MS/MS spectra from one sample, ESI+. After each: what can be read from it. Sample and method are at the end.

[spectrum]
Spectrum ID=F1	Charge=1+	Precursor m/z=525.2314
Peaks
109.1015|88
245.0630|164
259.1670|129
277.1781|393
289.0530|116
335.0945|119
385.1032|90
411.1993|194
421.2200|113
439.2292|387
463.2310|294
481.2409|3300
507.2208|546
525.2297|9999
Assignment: Likely formula C24H38O11 ([M+Na]+, ion C24H38NaO11+). tR 5.4 min.
Peak assignments: m/z 245.0630 C8H14NaO7+ | m/z 277.1781 C15H26NaO3+ | m/z 411.1993 C19H32NaO8+ | m/z 439.2292 C21H36NaO8+ | m/z 463.2310 C23H36NaO8+ | m/z 481.2409 C23H38NaO9+ | m/z 507.2208 C24H36NaO10+ | m/z 525.2297 precursor

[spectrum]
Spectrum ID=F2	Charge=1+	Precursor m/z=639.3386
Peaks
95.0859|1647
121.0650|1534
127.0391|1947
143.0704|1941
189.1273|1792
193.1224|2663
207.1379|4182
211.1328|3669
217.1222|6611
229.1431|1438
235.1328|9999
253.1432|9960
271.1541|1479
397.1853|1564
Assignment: Tentative composition C33H51O12+. Another ion of the same compound would help confirm this. tR 5.4 min.
Peak assignments: m/z 95.0859 C7H11+ | m/z 121.0650 C8H9O+ | m/z 143.0704 C7H11O3+ | m/z 189.1273 C13H17O+ | m/z 193.1224 C12H17O2+ | m/z 207.1379 C13H19O2+ | m/z 211.1328 C12H19O3+ | m/z 217.1222 C14H17O2+ | m/z 229.1431 C12H21O4+ | m/z 235.1328 C14H19O3+ | m/z 253.1432 C14H21O4+ | m/z 271.1541 C14H23O5+ | m/z 397.1853 C20H29O8+

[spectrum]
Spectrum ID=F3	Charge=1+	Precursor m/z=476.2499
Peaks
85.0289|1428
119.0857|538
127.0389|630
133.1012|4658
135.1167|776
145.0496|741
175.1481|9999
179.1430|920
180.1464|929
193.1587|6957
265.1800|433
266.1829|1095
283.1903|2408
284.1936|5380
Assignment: Likely formula C22H34O10 ([M+NH4]+, ion C22H38NO10+). tR 5.5 min.
Peak assignments: m/z 85.0289 C4H5O2+ | m/z 119.0857 C9H11+ | m/z 133.1012 C10H13+ | m/z 135.1167 C10H15+ | m/z 145.0496 C6H9O4+ | m/z 175.1481 C13H19+ | m/z 179.1430 C12H19O+ | m/z 193.1587 C13H21O+ | m/z 265.1800 C16H25O3+ | m/z 283.1903 C16H27O4+
Possible structures for C22H34O10 [M+NH4]+ (probability): CC1=CC(=O)CC(C)(C)C1CCC(C)OC1OC(COC(=O)CC(=O)O)C(O)C(O)C1O 0.38 | CC(=O)CCC1=C(C)CC(OC2OC(COC(=O)CC(=O)O)C(O)C(O)C2O)CC1(C)C (in silico) 0.04 | none of these 0.58

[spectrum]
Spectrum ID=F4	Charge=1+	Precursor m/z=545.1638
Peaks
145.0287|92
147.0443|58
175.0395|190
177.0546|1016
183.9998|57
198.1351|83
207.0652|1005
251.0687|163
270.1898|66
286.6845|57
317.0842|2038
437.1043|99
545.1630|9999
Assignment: Likely formula C25H30O12 ([M+Na]+, ion C25H30NaO12+). A better scan would help confirm this. tR 5.5 min.
Peak assignments: m/z 145.0287 C9H5O2+ | m/z 175.0395 C10H7O3+ | m/z 177.0546 C10H9O3+ | m/z 207.0652 C11H11O4+ | m/z 251.0687 C14H12NaO3+ | m/z 317.0842 C11H18NaO9+ | m/z 437.1043 C18H22NaO11+ | m/z 545.1630 precursor

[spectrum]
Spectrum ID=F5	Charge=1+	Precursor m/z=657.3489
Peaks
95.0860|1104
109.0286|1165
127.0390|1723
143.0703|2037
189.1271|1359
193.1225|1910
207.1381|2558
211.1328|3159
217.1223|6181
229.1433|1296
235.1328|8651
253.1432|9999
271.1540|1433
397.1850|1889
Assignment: Tentative composition C33H53O13+. tR 5.5 min.
Peak assignments: m/z 95.0860 C7H11+ | m/z 109.0286 C6H5O2+ | m/z 143.0703 C7H11O3+ | m/z 189.1271 C13H17O+ | m/z 193.1225 C12H17O2+ | m/z 207.1381 C13H19O2+ | m/z 211.1328 C12H19O3+ | m/z 217.1223 C14H17O2+ | m/z 229.1433 C12H21O4+ | m/z 235.1328 C14H19O3+ | m/z 253.1432 C14H21O4+ | m/z 271.1540 C14H23O5+ | m/z 397.1850 C20H29O8+

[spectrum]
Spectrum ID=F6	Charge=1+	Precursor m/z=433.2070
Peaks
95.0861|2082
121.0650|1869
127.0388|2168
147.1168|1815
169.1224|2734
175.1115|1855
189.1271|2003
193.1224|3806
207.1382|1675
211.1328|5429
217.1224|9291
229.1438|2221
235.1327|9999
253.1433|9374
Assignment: Likely formula C20H32O10 ([M+H]+, ion C20H33O10+). tR 5.6 min.
Peak assignments: m/z 95.0861 C7H11+ | m/z 121.0650 C8H9O+ | m/z 147.1168 C11H15+ | m/z 169.1224 C10H17O2+ | m/z 175.1115 C12H15O+ | m/z 189.1271 C13H17O+ | m/z 193.1224 C12H17O2+ | m/z 207.1382 C13H19O2+ | m/z 211.1328 C12H19O3+ | m/z 217.1224 C14H17O2+ | m/z 229.1438 C12H21O4+ | m/z 235.1327 C14H19O3+ | m/z 253.1433 C14H21O4+

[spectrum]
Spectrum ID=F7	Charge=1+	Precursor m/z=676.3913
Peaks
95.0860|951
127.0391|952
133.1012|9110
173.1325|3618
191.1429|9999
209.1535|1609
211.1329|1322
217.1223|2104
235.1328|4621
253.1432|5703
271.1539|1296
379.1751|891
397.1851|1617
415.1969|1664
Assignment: Tentative composition C33H58NO13+. Another ion of the same compound would help confirm this. tR 5.6 min.
Peak assignments: m/z 95.0860 C7H11+ | m/z 133.1012 C10H13+ | m/z 173.1325 C13H17+ | m/z 191.1429 C13H19O+ | m/z 209.1535 C13H21O2+ | m/z 211.1329 C12H19O3+ | m/z 217.1223 C14H17O2+ | m/z 235.1328 C14H19O3+ | m/z 253.1432 C14H21O4+ | m/z 271.1539 C14H23O5+ | m/z 397.1851 C20H29O8+ | m/z 415.1969 C20H31O9+

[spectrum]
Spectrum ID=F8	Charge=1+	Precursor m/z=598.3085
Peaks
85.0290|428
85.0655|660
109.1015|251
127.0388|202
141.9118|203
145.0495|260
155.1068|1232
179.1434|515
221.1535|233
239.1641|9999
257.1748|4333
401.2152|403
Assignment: Low-mass fragments fit 155.1068 C9H15O2+, 85.0655 C5H9O+. Formula: undetermined. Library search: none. tR 5.7 min.

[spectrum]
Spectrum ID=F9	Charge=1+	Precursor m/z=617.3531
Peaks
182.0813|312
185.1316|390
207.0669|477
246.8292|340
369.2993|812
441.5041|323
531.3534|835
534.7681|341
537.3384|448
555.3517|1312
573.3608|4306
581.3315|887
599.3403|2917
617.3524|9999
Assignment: Likely formula C29H54O12 ([M+Na]+, ion C29H54NaO12+). tR 5.7 min.
Peak assignments: m/z 537.3384 C28H50NaO8+ | m/z 555.3517 C28H52NaO9+ | m/z 573.3608 C28H54NaO10+ | m/z 599.3403 C29H52NaO11+ | m/z 617.3524 precursor

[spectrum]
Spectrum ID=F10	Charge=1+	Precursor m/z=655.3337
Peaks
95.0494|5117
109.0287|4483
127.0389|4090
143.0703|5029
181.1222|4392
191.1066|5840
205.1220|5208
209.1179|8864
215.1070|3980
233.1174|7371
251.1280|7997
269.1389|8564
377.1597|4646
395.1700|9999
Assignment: Tentative composition C33H51O13+. A better scan would help confirm this. tR 5.7 min.
Peak assignments: m/z 95.0494 C6H7O+ | m/z 109.0287 C6H5O2+ | m/z 143.0703 C7H11O3+ | m/z 181.1222 C11H17O2+ | m/z 191.1066 C12H15O2+ | m/z 205.1220 C13H17O2+ | m/z 209.1179 C12H17O3+ | m/z 215.1070 C14H15O2+ | m/z 233.1174 C14H17O3+ | m/z 251.1280 C14H19O4+ | m/z 269.1389 C14H21O5+ | m/z 377.1597 C20H25O7+ | m/z 395.1700 C20H27O8+

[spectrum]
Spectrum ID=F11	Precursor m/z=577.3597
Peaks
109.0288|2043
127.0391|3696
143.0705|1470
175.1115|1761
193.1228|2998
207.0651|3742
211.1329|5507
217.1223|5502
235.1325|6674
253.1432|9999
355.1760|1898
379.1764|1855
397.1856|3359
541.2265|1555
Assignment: Low-mass fragments fit 143.0705 C7H11O3+, 109.0288 C6H5O2+. Candidate ion formulas, none certain: C30H49N4O7+ (96% of fragment height). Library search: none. tR 5.7 min.

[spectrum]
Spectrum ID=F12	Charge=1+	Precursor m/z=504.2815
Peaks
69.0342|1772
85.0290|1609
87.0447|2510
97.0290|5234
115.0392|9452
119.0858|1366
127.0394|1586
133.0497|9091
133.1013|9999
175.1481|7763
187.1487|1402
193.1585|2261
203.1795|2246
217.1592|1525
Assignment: Likely formula C24H38O10 ([M+NH4]+, ion C24H42NO10+). Class: Prenol lipids. A better scan would help confirm this. tR 5.7 min.
Peak assignments: m/z 69.0342 C4H5O+ | m/z 85.0290 C4H5O2+ | m/z 87.0447 C4H7O2+ | m/z 97.0290 C5H5O2+ | m/z 115.0392 C5H7O3+ | m/z 119.0858 C9H11+ | m/z 133.0497 C5H9O4+ | m/z 133.1013 C10H13+ | m/z 175.1481 C13H19+ | m/z 187.1487 C14H19+ | m/z 193.1585 C13H21O+ | m/z 203.1795 C15H23+ | m/z 217.1592 C15H21O+

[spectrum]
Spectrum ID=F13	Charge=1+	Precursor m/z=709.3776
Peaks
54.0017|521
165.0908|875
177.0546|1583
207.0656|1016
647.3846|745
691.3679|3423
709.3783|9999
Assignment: Tentative composition C35H58NaO13+. tR 5.8 min.
Peak assignments: m/z 165.0908 C10H13O2+ | m/z 177.0546 C10H9O3+ | m/z 207.0656 C11H11O4+ | m/z 691.3679 C35H56NaO12+ | m/z 709.3783 precursor
Possible structures for C35H58O13 [M+Na]+ (probability): CCCCCC(O)C1C(=O)OC(C)C(O)C=CC=CC=CC=CC2OC2(C)C(O)C(O)C(O)CC(O)CC(O)CC(O)CC(O)CC1O 0.11 | none of these 0.89

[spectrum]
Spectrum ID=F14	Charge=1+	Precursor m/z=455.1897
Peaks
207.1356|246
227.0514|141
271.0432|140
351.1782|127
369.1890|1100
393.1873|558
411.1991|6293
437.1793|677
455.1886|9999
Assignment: Likely formula C20H32O10 ([M+Na]+, ion C20H32NaO10+). tR 5.9 min.
Peak assignments: m/z 369.1890 C17H30NaO7+ | m/z 393.1873 C19H30NaO7+ | m/z 411.1991 C19H32NaO8+ | m/z 437.1793 C20H30NaO9+ | m/z 455.1886 precursor

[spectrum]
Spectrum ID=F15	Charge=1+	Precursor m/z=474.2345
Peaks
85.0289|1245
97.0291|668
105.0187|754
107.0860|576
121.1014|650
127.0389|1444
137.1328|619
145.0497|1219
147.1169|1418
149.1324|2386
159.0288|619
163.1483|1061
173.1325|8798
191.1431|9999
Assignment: Likely formula C22H32O10 ([M+NH4]+, ion C22H36NO10+). tR 5.9 min.
Peak assignments: m/z 85.0289 C4H5O2+ | m/z 97.0291 C5H5O2+ | m/z 105.0187 C3H5O4+ | m/z 107.0860 C8H11+ | m/z 121.1014 C9H13+ | m/z 137.1328 C10H17+ | m/z 145.0497 C6H9O4+ | m/z 147.1169 C11H15+ | m/z 149.1324 C11H17+ | m/z 159.0288 C6H7O5+ | m/z 163.1483 C12H19+ | m/z 173.1325 C13H17+ | m/z 191.1431 C13H19O+

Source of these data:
Sample origin: Dischidia major
MS platform: Orbitrap Fusion
Run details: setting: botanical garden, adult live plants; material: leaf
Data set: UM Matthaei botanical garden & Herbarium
